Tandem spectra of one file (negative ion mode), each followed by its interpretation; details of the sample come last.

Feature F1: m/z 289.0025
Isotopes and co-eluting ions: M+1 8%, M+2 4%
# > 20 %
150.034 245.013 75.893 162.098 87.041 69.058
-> Ion formula probably C10H9O8S-. This ion alone may not settle the call. Some main peaks are unassigned, so the spectrum may be mixed. Elutes at 3.7 min. CE 53.

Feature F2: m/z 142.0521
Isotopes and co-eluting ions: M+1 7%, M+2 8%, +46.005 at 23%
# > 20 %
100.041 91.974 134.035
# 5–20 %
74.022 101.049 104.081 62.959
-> Neutral losses: C2H2O to 100.041. Formula: undetermined. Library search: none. Elutes at 4.2 min. CE 53.

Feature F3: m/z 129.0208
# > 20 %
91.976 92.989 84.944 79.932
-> Likely inorganic or metal-containing ion. The spectrum may be mixed. Elutes at 4.2 min. CE 53.

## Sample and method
Source: Rattus norvegicus
Mass spectrometer: Thermo Q Exactive Orbitrap
Sample metadata: time: 3 weeks treatment; treatment: fluoxetine; dose: 15 mg/kg/day; material: serum; health: chronic social isolation (depression model); chromatography: HILIC; SeQuant ZIC-HILIC (150 x 2.1mm,5um)
Project: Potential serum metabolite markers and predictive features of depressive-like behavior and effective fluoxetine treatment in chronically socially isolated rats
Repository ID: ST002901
